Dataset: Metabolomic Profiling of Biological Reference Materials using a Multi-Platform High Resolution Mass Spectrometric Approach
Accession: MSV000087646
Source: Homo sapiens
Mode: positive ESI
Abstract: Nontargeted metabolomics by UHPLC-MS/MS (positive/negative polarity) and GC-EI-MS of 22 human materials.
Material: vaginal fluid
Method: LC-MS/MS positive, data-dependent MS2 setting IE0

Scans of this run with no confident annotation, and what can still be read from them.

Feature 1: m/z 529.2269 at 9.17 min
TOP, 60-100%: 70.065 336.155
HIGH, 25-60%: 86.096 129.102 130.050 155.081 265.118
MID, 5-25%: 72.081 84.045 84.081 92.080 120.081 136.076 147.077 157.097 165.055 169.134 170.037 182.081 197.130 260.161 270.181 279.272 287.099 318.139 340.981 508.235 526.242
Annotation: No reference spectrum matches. No formula scored well. Fragments with one fitting formula: 130.050 C5H8NO3+, 86.096 C5H12N+, 70.065 C4H8N+.

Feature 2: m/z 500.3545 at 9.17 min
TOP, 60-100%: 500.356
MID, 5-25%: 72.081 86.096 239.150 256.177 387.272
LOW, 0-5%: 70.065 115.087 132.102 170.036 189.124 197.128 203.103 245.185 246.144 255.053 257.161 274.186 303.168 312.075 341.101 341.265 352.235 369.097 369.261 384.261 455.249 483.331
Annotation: Assigned ions: 387.272 C17H35N6O4+, 256.177 C11H22N5O2+, 239.150 C11H19N4O2+. Best ion formula, uncertain: C23H46N7O5+. Confidence 0.53.

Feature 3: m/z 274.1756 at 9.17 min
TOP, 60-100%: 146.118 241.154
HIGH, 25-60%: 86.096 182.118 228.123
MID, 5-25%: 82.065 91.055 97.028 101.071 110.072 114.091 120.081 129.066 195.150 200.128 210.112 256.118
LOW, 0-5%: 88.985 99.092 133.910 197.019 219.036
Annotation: Best ion formula, uncertain: C12H24N3O4+. This scan alone may not settle the call. Confidence 0.83.

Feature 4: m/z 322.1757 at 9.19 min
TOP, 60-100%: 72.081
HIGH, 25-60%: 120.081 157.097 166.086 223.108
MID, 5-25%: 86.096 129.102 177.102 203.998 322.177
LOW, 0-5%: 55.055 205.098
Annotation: Fragments: 223.108 C11H15N2O3+, 72.081 C4H10N+. Likely Val-Gly-Phe, CC(C)C(N)C(=O)NCC(=O)NC(Cc1ccccc1)C(=O)O or a close isomer (C16H23N3O4, [M+H]+). Confidence 0.71.
Chance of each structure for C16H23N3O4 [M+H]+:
- Val-Gly-Phe, CC(C)C(N)C(=O)NCC(=O)NC(Cc1ccccc1)C(=O)O 71%
- other 29%

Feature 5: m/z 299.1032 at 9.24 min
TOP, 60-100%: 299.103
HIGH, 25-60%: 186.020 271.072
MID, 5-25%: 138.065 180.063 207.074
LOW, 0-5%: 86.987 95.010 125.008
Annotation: Fragments: 271.072 C9H16N2NaO4S+, 207.074 C8H12N2NaO3+, 186.020 C5H9NNaO3S+, 180.063 C7H11NNaO3+, 95.010 C3H4NaO2+, 86.987 CH4NaOS+. Best ion formula, uncertain: C11H20N2NaO4S+. Confidence 0.73.

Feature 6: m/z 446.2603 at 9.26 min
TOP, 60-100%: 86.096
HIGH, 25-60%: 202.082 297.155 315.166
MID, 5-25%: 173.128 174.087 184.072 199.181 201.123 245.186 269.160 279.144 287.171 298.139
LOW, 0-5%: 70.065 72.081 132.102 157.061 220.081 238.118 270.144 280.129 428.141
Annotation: Fragments: 315.166 C13H23N4O5+, 297.155 C13H21N4O4+, 245.186 C12H25N2O3+, 202.082 C7H12N3O4+, 174.087 C6H12N3O3+, 86.096 C5H12N+. Ion C19H36N5O7+, likely [M+H]+ of C19H35N5O7; structure open. Class: Polypeptides. Confidence 0.88.

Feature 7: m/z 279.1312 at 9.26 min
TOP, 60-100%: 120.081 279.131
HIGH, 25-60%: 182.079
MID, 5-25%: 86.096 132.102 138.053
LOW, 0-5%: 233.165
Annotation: Best ion formula, uncertain: C12H20N2NaO4+. Another ion of the same compound would help confirm this. Confidence 0.84.

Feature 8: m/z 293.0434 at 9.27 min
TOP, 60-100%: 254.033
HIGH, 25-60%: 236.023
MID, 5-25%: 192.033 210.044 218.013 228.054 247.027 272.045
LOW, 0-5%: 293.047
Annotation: Likely calcium adduct ion: CaC11H13N2O5+. Confidence 0.75.

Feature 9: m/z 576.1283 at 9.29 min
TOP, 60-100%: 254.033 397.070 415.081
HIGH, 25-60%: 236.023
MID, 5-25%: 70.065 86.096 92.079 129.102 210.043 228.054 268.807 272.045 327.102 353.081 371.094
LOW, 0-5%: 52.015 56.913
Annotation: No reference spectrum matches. No formula scored well. Fragments with one fitting formula: 86.096 C5H12N+, 70.065 C4H8N+.

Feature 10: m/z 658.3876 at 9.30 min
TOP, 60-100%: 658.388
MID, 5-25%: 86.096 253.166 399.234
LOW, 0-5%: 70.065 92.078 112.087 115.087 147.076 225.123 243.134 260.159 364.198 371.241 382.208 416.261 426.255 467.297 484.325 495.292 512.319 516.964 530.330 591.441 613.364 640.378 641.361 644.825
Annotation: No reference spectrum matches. No formula scored well. Mass differences fit NH3 to 641.361, H2O to 640.378. Fragments with one fitting formula: 147.076 C5H11N2O3+, 86.096 C5H12N+, 70.065 C4H8N+.

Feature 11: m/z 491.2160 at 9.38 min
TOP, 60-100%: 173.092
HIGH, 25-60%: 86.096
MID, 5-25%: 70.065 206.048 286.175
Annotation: Main product ions: 173.092 C7H13N2O3+, 86.096 C5H12N+, 70.065 C4H8N+. Ion C20H35N4O8S+, likely [M+H]+ of C20H34N4O8S; structure open. Confidence 0.72.
Chance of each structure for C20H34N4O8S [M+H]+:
- CC(C)CC(NC(=O)OC1CCN(S(C)(=O)=O)CC1)C(=O)NC(CC1CCNC1=O)C(=O)O (in silico) 19%
- other 81%

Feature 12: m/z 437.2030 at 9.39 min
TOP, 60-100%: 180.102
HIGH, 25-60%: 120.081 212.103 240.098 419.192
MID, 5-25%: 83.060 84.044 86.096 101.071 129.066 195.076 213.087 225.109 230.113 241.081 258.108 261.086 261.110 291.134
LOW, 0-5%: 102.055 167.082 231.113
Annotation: Best ion formula, uncertain: C20H29N4O7+. The call may need more than this one scan. Confidence 0.64.

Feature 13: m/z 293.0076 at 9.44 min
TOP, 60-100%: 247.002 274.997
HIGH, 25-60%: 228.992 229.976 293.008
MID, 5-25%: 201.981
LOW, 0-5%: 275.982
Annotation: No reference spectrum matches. Tentative formulas, best first: C8H9N2O8S+ (score 0.45, explains 77%). Mass differences fit H2O to 274.997, CH2O2 to 247.002, CH2O2 + H2O to 228.992.

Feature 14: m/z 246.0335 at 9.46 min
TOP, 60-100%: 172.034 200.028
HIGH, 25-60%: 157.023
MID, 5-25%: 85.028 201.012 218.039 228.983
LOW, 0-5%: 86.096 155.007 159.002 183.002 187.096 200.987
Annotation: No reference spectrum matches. No formula scored well. Mass differences fit CH3NO to 201.012, CH2O2 to 200.028, C2H2O3 to 172.034.

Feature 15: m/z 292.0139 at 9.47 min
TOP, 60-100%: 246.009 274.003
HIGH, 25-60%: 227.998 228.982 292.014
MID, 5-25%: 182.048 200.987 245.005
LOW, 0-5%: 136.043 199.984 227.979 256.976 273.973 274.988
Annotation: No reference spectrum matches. Tentative formulas, best first: C11H12Cl2NO4+ (score 0.36, explains 62%). Mass differences fit H2O to 274.003, CH2O2 to 246.009, CH2O2 + H2O to 227.998.
